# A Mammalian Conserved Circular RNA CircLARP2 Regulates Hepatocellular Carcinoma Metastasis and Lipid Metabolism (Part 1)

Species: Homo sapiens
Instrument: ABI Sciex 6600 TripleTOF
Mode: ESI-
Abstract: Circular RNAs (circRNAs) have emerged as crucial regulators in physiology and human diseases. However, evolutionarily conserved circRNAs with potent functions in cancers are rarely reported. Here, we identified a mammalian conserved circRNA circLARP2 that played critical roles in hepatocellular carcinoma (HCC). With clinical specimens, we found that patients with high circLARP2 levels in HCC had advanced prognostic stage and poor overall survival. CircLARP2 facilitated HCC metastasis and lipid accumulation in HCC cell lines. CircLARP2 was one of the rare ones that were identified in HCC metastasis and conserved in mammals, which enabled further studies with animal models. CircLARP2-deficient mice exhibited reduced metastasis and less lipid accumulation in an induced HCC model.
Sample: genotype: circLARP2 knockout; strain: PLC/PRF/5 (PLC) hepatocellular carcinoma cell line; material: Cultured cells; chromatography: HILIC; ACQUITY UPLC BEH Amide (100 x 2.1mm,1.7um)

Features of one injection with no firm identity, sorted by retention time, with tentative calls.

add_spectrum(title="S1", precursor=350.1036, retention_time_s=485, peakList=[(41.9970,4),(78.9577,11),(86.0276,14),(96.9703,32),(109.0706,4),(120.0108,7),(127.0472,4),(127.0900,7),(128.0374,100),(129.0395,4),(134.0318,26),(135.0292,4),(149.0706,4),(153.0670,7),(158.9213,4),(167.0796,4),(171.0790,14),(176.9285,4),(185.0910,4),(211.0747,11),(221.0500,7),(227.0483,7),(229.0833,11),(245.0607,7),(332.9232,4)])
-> Ion C12H20N3O7S-, likely [M-H]- of C12H21N3O7S; structure open. Likely class: Carboxylic acids and derivatives. A better scan would help confirm this.
Peak formulas, by exact mass: m/z 153.0670 C7H9N2O2-; m/z 211.0747 C6H15N2O4S-; m/z 221.0500 C8H13O5S-; m/z 227.0483 C9H11N2O3S-; m/z 229.0833 C9H13N2O5-; m/z 245.0607 C9H13N2O4S-

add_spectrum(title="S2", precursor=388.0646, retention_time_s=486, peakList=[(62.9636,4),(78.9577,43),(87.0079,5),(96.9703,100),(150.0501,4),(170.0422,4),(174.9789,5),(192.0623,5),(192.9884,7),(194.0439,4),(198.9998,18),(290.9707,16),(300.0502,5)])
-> Tentatively 5-N-Acetyl-9-O-phospho-neuraminic acid, CC(=O)NC1C(O)CC(O)(C(=O)O)OC1C(O)C(O)COP(=O)(O)O (C11H20NO12P, [M-H]-). Likely class: Organooxygen compounds. A better scan would help confirm this.
Possible structures for C11H20NO12P [M-H]- (probability): 5-N-Acetyl-9-O-phospho-neuraminic acid, CC(=O)NC1C(O)CC(O)(C(=O)O)OC1C(O)C(O)COP(=O)(O)O 64%; CC(=O)NC(C(O)CC(=O)C(=O)O)C(O)C(O)C(O)COP(=O)(O)O 13%; not listed 23%
Peak formulas, by exact mass: m/z 78.9577 O3P-; m/z 87.0079 C3H3O3-; m/z 96.9703 H2O4P-; m/z 174.9789 C5H4O5P-; m/z 198.9998 C4H8O7P-; m/z 300.0502 C8H15NO9P-

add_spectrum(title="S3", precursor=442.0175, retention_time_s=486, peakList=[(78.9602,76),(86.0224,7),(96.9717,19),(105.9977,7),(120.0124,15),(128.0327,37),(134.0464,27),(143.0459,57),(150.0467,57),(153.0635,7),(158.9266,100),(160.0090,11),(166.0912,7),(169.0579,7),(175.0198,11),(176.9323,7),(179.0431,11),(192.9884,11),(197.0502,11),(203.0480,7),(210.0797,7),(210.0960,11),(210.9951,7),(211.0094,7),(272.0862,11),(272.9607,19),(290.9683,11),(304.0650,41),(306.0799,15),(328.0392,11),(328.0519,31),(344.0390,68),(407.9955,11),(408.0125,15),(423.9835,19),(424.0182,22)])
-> Composition C10H14N5O11P2-; not identified further.
Peak formulas, by exact mass: m/z 78.9602 O3P-; m/z 143.0459 C5H7N2O3-; m/z 328.0519 C10H10N5O8-; m/z 344.0390 C10H11N5O7P-

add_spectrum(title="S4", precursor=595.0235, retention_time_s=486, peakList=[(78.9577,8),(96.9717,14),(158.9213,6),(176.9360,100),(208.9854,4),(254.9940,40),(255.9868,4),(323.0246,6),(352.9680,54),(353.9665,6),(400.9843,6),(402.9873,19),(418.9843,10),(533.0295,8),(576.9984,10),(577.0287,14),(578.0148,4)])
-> Likely inorganic or metal-containing ion.

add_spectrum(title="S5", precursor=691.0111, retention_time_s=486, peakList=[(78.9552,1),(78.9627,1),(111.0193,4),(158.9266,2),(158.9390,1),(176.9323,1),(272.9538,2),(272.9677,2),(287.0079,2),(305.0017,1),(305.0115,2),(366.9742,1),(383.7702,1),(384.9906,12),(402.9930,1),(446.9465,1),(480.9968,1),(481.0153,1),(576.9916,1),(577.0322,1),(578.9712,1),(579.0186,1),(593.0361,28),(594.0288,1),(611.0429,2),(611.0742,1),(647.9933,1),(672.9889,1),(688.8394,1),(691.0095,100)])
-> Ion formula probably C17H20F3N2O20P2-. Another ion of the same compound would help confirm this.

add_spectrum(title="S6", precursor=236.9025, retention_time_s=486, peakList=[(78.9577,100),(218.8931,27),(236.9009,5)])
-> Likely inorganic or metal-containing ion.

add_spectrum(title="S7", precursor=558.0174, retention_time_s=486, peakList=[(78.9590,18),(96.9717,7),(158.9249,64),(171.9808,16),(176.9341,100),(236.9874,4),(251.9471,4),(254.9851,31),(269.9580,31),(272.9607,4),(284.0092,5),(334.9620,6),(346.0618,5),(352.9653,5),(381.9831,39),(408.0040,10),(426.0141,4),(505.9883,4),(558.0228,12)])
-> Likely inorganic or metal-containing ion.

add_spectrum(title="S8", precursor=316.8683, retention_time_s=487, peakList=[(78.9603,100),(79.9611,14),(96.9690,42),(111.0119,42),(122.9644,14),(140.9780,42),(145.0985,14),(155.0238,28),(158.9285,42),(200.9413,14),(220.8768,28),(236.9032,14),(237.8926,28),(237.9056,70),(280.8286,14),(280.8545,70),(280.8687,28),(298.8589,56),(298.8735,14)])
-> Likely inorganic or metal-containing ion.

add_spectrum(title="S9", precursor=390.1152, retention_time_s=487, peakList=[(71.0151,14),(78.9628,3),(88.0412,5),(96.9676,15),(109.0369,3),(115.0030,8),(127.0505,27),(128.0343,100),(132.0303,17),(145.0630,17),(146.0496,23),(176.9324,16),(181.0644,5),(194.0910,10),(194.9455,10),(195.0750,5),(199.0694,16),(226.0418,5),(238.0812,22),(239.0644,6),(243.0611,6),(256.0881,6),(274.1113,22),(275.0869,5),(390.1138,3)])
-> [M-H]- of C14H21N3O10; a weak lead is Glu-Glu-Asp, NC(CCC(=O)O)C(=O)NC(CCC(=O)O)C(=O)NC(CC(=O)O)C(=O)O or something close to it.
Possible structures for C14H21N3O10 [M-H]- (probability): Glu-Glu-Asp, NC(CCC(=O)O)C(=O)NC(CCC(=O)O)C(=O)NC(CC(=O)O)C(=O)O 13%; not listed 87%
Peak formulas, by exact mass: m/z 71.0151 C3H3O2-; m/z 88.0412 C3H6NO2-; m/z 115.0030 C4H3O4-; m/z 127.0505 C5H7N2O2-; m/z 128.0343 C5H6NO3-; m/z 132.0303 C4H6NO4-; m/z 145.0630 C5H9N2O3-; m/z 243.0611 C9H11N2O6-; m/z 275.0869 C10H15N2O7-; m/z 390.1138 precursor

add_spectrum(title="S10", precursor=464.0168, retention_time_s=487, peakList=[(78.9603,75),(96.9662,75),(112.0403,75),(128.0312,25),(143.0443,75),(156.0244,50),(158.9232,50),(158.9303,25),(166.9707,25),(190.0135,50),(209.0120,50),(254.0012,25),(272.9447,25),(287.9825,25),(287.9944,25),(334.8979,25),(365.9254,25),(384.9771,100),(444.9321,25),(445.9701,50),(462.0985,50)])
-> Losses from the precursor: C6H8O6 to 287.9825. By mass alone: 112.0403 C5H6NO2-. Formula: undetermined. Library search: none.

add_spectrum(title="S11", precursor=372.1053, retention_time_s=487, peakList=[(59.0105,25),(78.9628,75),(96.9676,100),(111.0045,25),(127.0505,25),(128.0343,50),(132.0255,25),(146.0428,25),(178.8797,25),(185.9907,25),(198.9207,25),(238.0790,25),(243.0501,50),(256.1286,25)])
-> Ion formula probably C14H18N3O9-. Another ion of the same compound would help confirm this. Some main peaks are unassigned, so the spectrum may be mixed.

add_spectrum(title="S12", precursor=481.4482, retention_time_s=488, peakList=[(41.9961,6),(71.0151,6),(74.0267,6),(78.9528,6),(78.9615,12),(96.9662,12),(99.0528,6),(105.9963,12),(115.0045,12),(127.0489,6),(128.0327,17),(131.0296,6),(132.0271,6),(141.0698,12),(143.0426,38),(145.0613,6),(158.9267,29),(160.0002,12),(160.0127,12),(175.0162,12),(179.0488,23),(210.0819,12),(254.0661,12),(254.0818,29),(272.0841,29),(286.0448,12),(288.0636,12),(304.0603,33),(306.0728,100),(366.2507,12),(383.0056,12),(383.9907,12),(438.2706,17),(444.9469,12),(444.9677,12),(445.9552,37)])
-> By mass alone: 115.0045 C4H3O4-, 71.0151 C3H3O2-. Formula: undetermined. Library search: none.

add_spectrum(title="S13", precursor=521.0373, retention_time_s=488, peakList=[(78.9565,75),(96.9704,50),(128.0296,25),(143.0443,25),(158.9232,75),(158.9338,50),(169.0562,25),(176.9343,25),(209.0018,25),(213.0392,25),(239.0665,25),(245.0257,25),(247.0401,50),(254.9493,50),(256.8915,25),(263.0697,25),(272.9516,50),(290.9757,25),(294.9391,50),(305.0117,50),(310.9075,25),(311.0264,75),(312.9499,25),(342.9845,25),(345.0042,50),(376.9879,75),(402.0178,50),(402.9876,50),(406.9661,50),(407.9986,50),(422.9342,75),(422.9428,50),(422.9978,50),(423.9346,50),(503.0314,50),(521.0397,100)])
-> Ion formula probably C17H19N2O13P2-.

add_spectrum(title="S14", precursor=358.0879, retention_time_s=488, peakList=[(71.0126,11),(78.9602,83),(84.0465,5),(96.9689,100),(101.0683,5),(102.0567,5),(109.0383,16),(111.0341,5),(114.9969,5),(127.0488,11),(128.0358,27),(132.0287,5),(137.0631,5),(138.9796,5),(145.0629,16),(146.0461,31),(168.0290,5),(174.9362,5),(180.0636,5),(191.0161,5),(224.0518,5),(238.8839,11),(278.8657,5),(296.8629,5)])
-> Ion formula probably C13H16N3O9-. Another ion of the same compound would help confirm this. Some main peaks are unassigned, so the spectrum may be mixed.

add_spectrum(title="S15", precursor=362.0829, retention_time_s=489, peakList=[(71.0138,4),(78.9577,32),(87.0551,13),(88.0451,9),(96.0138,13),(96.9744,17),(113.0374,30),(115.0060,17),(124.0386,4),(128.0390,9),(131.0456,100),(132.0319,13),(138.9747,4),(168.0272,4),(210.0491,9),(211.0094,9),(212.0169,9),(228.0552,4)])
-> Ion C12H16N3O10-, likely [M-H]- of C12H17N3O10; structure open. A better scan would help confirm this.
Possible structures for C12H17N3O10 [M-H]- (probability): Asp-Asp-Asp, NC(CC(=O)O)C(=O)NC(CC(=O)O)C(=O)NC(CC(=O)O)C(=O)O 41%; not listed 59%
Peak formulas, by exact mass: m/z 71.0138 C3H3O2-; m/z 87.0551 C3H7N2O-; m/z 131.0456 C4H7N2O3-; m/z 211.0094 C5H7O9-; m/z 212.0169 C3H6N3O8-
